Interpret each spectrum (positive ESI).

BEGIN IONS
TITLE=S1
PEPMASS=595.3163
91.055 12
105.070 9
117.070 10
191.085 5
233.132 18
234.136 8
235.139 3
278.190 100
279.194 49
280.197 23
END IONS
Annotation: Unknown. Elutes at 8.8 min.

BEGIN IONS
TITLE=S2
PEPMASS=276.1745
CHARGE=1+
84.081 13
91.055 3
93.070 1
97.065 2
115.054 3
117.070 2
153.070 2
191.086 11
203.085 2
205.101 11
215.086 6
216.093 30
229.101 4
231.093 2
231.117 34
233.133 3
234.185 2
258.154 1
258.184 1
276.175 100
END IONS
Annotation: Losses from the precursor: C2H7N to 231.117. [M+H]+ of C20H21N, probably cyclobenzaprine, CN(C)CCC=C1c2ccccc2C=Cc2ccccc21. Likely class: Dibenzocycloheptenes. Elutes at 8.6 min.
Chance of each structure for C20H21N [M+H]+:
0.74 cyclobenzaprine, CN(C)CCC=C1c2ccccc2C=Cc2ccccc21
0.26 other

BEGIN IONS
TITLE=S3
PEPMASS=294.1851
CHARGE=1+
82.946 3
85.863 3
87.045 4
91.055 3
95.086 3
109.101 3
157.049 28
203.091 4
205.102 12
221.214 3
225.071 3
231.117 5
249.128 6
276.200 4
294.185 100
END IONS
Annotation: Losses from the precursor: C2H7N to 249.128. Ion formula C20H24NO+; adduct and structure open. Another ion of the same compound would help confirm this. Elutes at 8.6 min.

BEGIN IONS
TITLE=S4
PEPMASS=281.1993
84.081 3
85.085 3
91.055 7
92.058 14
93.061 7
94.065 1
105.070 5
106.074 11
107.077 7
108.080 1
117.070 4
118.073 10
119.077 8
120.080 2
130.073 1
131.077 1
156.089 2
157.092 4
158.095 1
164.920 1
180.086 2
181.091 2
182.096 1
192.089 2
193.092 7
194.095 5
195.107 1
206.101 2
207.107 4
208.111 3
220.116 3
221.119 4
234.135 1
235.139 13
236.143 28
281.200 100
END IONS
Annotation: Losses from the precursor: C2H7N to 236.143. Elutes at 8.8 min.

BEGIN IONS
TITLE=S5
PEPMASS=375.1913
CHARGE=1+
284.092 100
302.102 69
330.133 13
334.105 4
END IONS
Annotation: Losses from the precursor: C2H7N to 330.133. Tentative composition C20H27N2O5+. Much of the strong signal is not assigned to this ion. Elutes at 8.7 min.

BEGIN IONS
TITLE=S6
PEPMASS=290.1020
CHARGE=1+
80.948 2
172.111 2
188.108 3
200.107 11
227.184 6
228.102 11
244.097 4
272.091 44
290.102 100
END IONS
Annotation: Losses from the precursor: H2O to 272.091. Ion C15H16NO5+, likely [M+H]+ of C15H15NO5; structure open. Elutes at 8.7 min.

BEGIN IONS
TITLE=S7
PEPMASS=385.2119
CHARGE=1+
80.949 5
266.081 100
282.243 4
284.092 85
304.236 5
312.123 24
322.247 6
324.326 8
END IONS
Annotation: Ranked ion formulas (unconfirmed): C22H29N2O4+ (33% of fragment height). Elutes at 8.7 min.

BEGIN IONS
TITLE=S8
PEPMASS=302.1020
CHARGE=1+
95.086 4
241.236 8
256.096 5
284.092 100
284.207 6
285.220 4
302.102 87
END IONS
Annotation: Losses from the precursor: H2O to 284.092. Ranked ion formulas (unconfirmed): C16H16NO5+ (40% of fragment height). Top candidate: [M+H]+ of C16H15NO5. If C16H16NO5+: fragments: 284.092 C16H14NO4+, 256.096 C15H14NO3+. Elutes at 8.7 min.

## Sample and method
Acquired on: Q Exactive
Preparation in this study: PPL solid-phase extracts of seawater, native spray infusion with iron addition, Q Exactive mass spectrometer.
Study design: Functional metabolomics of solid-phase extracted (PPL) dissolved organic matter from California Current Ecosystem seawater. Native spray mass spectrometry with iron addition is used to detect metal-binding compounds such as siderophores.
Run details: method: native spray with iron addition, Q Exactive; run type: pooled QC
Project: CCE 2017 Functional Metabolomics (Native Spray - Iron Addition)
Tags: DOM, Ocean, Siderophores
